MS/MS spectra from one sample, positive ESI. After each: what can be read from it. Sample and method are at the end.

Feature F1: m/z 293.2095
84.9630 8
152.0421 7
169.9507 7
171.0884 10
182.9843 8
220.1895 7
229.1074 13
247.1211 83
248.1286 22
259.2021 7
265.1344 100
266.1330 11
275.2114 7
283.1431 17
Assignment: Tentative composition C18H29O3+. A better scan would help confirm this. Much of the strong signal is not assigned to this ion. RT = 366 s

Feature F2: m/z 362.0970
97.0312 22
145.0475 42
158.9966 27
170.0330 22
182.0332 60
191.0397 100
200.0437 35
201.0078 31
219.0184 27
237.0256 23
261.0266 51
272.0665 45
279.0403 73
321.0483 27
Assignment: Mass differences fit C6H10O5 to 200.0437, C6H12O6 to 182.0332. Ranked ion formulas (unconfirmed): C12H22NNaO8P+ (score 0.09, explains 81%). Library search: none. RT = 21 s

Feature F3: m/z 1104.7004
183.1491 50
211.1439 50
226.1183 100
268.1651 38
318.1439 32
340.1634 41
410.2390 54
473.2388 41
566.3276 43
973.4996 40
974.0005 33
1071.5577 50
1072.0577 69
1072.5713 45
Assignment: No confident formula. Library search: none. RT = 284 s

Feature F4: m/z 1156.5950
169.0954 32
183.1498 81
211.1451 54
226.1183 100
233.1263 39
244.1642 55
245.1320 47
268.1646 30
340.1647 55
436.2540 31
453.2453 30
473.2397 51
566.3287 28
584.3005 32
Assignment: No confident formula. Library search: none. RT = 290 s

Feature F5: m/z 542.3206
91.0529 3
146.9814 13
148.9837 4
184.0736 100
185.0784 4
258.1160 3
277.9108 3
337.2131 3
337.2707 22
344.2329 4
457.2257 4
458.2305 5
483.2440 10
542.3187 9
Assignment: Tentative composition C26H50NNaO7P+. Likely class: Glycerophospholipids. Confidence 0.87. RT = 374 s

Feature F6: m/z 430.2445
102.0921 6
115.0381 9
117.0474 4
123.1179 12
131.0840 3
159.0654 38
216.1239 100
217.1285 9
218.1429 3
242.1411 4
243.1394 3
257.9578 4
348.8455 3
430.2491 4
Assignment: Tentative composition C21H36NO8+. A better scan would help confirm this. Confidence 0.78. RT = 205 s

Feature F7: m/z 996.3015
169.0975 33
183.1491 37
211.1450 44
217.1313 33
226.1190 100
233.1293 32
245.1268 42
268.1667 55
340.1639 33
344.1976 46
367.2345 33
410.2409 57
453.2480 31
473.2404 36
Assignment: No confident formula. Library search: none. RT = 281 s

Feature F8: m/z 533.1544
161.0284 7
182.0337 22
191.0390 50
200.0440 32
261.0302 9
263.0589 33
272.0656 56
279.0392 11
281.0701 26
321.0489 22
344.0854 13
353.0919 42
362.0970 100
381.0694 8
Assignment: Mass differences fit C6H12O6 to 353.0919. Ranked ion formulas (unconfirmed): C19H35O13P2+ (score 0.12, explains 100%). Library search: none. RT = 23 s

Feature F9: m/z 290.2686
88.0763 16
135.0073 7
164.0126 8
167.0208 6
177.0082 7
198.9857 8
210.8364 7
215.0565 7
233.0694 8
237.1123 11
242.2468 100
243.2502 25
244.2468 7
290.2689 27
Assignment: Main product ions: 242.2468 C15H32NO+, 88.0763 C4H10NO+. Tentative composition C16H36NO3+. Confidence 0.84. RT = 323 s

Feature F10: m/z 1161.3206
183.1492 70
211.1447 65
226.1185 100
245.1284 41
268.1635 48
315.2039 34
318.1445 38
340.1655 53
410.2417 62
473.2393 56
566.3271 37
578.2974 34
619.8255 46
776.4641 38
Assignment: No confident formula. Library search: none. RT = 288 s

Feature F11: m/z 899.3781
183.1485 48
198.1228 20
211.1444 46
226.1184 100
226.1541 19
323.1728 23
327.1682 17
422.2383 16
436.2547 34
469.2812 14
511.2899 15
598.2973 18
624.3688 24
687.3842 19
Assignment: No confident formula. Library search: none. RT = 299 s

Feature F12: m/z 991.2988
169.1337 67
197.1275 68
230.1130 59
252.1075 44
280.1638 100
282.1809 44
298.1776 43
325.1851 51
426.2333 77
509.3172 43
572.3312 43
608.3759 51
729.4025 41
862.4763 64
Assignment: Fragments with one fitting formula: 169.1337 C9H17N2O+. No confident formula. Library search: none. RT = 270 s

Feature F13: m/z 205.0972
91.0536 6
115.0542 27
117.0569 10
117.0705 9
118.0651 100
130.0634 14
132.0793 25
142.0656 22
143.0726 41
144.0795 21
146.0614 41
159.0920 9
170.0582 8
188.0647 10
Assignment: Likely formula C11H12N2O2 ([M+H]+, ion C11H13N2O2+). A better scan would help confirm this. Confidence 0.92. RT = 53 s.
Candidates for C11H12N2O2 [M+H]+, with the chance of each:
Tryptophan, NC(Cc1c[nH]c2ccccc12)C(=O)O, p=0.30
not listed, p=0.70

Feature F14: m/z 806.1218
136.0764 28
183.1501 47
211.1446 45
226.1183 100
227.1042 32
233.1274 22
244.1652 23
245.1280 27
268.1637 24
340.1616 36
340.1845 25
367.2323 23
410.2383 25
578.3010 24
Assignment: Fragments with one fitting formula: 136.0764 C8H10NO+. Possible markers: 136.0764 (tyrosine immonium). No confident formula. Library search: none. RT = 289 s

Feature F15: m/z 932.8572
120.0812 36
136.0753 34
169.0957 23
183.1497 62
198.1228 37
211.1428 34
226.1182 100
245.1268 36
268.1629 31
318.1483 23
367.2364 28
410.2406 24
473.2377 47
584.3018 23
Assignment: Fragments with one fitting formula: 120.0812 C8H10N+. Possible markers: 120.0812 (phenylalanine immonium). No confident formula. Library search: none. RT = 295 s

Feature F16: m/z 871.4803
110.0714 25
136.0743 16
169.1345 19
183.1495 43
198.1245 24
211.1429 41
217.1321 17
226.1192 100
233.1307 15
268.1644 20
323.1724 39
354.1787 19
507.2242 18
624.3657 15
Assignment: No confident formula. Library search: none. RT = 305 s

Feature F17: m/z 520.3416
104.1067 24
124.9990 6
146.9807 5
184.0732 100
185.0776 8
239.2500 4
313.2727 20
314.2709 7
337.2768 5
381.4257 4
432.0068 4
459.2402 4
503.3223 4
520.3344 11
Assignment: Peaks explained: 184.0732 C5H15NO4P+, 104.1067 C5H14NO+. Tentatively the lipid LPC 18:2 (C26H50NO7P, [M+H]+). Confidence 0.59. RT = 385 s

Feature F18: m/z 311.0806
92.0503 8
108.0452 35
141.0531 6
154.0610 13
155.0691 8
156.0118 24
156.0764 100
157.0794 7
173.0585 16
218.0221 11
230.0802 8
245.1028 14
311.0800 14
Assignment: Main product ions: 245.1028 C12H13N4O2+, 218.0221 C6H8N3O4S+, 156.0764 C6H10N3O2+, 156.0118 C6H6NO2S+, 154.0610 C6H8N3O2+, 108.0452 C6H6NO+. [M+H]+ of C12H14N4O4S, probably Sulfadimethoxine, COc1cc(NS(=O)(=O)c2ccc(N)cc2)nc(OC)n1. Likely class: Benzene and substituted derivatives. Confidence 0.79. RT = 231 s.
Candidates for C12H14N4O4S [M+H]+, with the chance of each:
Sulfadimethoxine, COc1cc(NS(=O)(=O)c2ccc(N)cc2)nc(OC)n1, p=0.79
sulphamoprine, COc1cc(OC)nc(NS(=O)(=O)c2ccc(N)cc2)n1, p=0.09
Sulfadoxine, COc1ncnc(NS(=O)(=O)c2ccc(N)cc2)c1OC, p=0.05
not listed, p=0.07

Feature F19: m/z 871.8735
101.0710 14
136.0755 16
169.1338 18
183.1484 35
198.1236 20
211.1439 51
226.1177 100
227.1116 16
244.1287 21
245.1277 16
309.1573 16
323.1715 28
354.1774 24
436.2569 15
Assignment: Fragments with one fitting formula: 169.1338 C9H17N2O+, 101.0710 C4H9N2O+. No confident formula. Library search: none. RT = 302 s

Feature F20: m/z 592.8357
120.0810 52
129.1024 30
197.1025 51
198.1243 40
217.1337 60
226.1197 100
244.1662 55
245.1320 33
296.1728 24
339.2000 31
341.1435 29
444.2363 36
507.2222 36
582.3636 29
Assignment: Fragments with one fitting formula: 129.1024 C6H13N2O+, 120.0810 C8H10N+. Possible markers: 120.0810 (phenylalanine immonium). No confident formula. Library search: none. RT = 240 s

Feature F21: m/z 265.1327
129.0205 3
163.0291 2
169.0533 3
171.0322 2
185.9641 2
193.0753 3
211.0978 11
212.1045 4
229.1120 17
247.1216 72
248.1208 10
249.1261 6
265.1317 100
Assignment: Mass differences fit H2O to 247.1216, 2 H2O to 229.1120. No confident formula. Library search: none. RT = 365 s

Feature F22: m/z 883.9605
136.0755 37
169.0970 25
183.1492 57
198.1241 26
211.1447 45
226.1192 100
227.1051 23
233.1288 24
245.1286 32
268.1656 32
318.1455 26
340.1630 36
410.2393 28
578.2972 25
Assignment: No confident formula. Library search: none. RT = 284 s

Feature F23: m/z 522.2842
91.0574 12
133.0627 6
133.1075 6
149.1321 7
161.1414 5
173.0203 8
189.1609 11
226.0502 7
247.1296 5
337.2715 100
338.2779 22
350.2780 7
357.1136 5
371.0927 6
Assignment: Peaks explained: 173.0203 C3H10O6P+, 149.1321 C11H17+. Tentative composition C24H45NO9P+. RT = 368 s

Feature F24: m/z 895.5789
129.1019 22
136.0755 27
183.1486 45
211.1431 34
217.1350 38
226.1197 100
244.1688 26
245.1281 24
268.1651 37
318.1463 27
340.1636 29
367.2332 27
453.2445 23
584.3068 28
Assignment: No confident formula. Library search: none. RT = 292 s

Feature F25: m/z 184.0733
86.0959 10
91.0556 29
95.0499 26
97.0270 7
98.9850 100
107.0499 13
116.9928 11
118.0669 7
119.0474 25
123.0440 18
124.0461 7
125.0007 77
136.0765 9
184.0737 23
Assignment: Mass differences fit C3H9N to 125.0007, H3PO4 to 86.0959. The ion is C5H15NO4P+. A better scan would help confirm this. Confidence 0.97. RT = 20 s

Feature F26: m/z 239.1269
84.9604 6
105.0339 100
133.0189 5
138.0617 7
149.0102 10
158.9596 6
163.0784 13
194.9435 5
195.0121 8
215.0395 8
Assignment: Likely formula C13H18O4 ([M+H]+, ion C13H19O4+). Likely class: Benzene and substituted derivatives. A better scan would help confirm this. Confidence 0.88. RT = 277 s.
Candidates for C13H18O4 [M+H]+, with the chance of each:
1-(2-hydroxypropoxy)propan-2-yl benzoate, CC(O)COCC(C)OC(=O)c1ccccc1, p=0.10
3-(3-hydroxypropoxy)propyl benzoate, O=C(OCCCOCCCO)c1ccccc1, p=0.08
2-(2-hydroxypropoxy)propyl benzoate, CC(O)COC(C)COC(=O)c1ccccc1, p=0.06
1-(1-hydroxypropan-2-yloxy)propan-2-yl benzoate, CC(CO)OCC(C)OC(=O)c1ccccc1, p=0.04
2-(1-hydroxypropan-2-yloxy)propyl benzoate, CC(CO)OC(C)COC(=O)c1ccccc1, p=0.03
not listed, p=0.69

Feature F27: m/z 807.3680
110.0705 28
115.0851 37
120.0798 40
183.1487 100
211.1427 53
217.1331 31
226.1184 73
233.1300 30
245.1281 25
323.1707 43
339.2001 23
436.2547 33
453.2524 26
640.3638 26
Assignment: Fragments with one fitting formula: 110.0705 C5H8N3+. Possible markers: 110.0705 (histidine immonium). No confident formula. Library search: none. RT = 306 s

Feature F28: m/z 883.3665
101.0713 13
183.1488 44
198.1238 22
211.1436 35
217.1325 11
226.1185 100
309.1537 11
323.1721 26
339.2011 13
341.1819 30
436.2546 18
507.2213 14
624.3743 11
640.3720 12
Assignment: Fragments with one fitting formula: 101.0713 C4H9N2O+. No confident formula. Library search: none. RT = 302 s

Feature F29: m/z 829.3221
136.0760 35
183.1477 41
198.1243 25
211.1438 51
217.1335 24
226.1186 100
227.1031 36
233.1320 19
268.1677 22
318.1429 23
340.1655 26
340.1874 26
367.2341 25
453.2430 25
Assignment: Fragments with one fitting formula: 136.0760 C8H10NO+. Possible markers: 136.0760 (tyrosine immonium). No confident formula. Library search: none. RT = 294 s

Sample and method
Sample origin: Homo sapiens
MS platform: maXis
Method: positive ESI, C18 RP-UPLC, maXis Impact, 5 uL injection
Extract: methanol-water (4:1)
Material: breast milk
Clinical group: healthy
